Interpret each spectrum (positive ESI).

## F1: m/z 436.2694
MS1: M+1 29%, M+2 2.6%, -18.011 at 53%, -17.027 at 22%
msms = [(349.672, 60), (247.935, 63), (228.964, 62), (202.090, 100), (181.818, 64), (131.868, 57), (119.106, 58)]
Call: Ion formula probably C24H38NO6+. This scan alone may not settle the call. Some main peaks are unassigned, so the spectrum may be mixed. RT = 10.8 min Energy setting: 23.

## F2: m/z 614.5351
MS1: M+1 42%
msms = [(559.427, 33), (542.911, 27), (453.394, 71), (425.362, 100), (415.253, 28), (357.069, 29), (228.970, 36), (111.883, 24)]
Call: Ion formula probably C36H72NO6+. RT = 10.8 min Energy setting: 23.

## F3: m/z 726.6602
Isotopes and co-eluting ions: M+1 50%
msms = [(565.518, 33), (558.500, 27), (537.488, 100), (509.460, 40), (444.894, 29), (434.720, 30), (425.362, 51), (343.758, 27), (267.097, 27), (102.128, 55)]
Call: Composition C44H88NO6+; not identified further. RT = 10.8 min Energy setting: 23.

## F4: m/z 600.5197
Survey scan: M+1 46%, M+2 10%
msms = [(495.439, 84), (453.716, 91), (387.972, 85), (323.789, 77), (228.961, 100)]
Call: Ion formula probably C35H70NO6+. Some main peaks are unassigned, so the spectrum may be mixed. RT = 10.8 min Energy setting: 23.

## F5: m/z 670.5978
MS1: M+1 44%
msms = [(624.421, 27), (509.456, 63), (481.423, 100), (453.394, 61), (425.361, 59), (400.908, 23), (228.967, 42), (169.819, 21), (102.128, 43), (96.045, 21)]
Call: Composition C40H80NO6+; not identified further. RT = 10.8 min Energy setting: 23.

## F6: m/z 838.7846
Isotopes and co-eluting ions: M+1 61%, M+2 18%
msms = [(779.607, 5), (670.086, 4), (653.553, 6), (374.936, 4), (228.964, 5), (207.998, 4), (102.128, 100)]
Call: Ion formula probably C52H104NO6+. This scan alone may not settle the call. (p = 0.85). RT = 10.8 min Energy setting: 23.

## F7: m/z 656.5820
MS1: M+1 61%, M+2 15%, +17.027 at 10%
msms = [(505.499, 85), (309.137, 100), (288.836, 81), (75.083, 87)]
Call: Ion formula probably C39H78NO6+. RT = 10.8 min Energy setting: 23.

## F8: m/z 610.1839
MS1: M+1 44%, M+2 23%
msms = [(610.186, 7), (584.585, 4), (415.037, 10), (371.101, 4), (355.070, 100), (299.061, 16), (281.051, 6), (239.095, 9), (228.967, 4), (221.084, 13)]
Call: Reads as siloxane background ion. (p = 0.95). RT = 10.8 min Energy setting: 23.

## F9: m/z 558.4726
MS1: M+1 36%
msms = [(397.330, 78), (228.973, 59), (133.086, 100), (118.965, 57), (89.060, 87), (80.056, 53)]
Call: Ion formula probably C32H64NO6+. RT = 10.9 min Energy setting: 23.
Peaks:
- 397.330: C24H45O4+

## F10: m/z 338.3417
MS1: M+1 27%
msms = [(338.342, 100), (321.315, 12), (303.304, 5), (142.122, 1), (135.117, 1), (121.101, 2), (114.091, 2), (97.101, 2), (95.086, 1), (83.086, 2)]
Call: A weak lead: FA 22:1 amide, C22H43NO, [M+H]+. (p = 0.67). RT = 10.8 min Energy setting: 23.
Peaks:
- 338.342: C22H44NO+ precursor
- 321.315: C22H41O+
- 303.304: C22H39+
- 142.122: C8H16NO+
- 135.117: C10H15+
- 121.101: C9H13+
- 114.091: C6H12NO+
- 97.101: C7H13+
- 95.086: C7H11+
- 83.086: C6H11+

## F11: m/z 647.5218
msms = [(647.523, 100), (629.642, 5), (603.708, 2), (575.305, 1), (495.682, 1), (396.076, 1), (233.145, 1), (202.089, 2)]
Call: Composition C38H72NaO6+; not identified further. Another ion of the same compound would help confirm this. The spectrum may be mixed. RT = 10.8 min Energy setting: 23.

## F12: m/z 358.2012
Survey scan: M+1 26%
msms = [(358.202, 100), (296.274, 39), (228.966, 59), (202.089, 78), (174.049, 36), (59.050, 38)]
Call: Ion formula probably C21H28NO4+. This scan alone may not settle the call. RT = 10.9 min Energy setting: 23.

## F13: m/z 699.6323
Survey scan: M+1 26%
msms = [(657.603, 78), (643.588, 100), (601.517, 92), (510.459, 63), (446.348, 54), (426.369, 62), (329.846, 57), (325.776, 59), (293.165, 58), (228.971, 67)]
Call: Composition C42H84NO6+; not identified further. The selected precursor is its M+1 isotope peak. RT = 10.8 min Energy setting: 23.

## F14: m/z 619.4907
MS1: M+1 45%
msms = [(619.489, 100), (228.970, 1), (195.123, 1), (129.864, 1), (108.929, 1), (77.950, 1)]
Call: Composition C36H68NaO6+; not identified further. Another ion of the same compound would help confirm this. RT = 10.8 min Energy setting: 23.

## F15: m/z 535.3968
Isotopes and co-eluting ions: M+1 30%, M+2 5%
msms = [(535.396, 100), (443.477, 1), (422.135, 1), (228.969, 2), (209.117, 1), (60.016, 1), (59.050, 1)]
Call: Ion formula probably C30H56NaO6+. Another ion of the same compound would help confirm this. RT = 10.9 min Energy setting: 23.

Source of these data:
Organism: Homo sapiens
MS platform: Thermo Orbitrap Exploris 240
Run details: strain: HFF-hTERT fibroblasts; time: 72 hours post infection; treatment: HCMV infection (TB40/E-GFP); material: cultured fibroblast cells; chromatography: Reversed phase; Phenomenex Kinetex C18 (100 x 2.1mm,2.6um)
Title: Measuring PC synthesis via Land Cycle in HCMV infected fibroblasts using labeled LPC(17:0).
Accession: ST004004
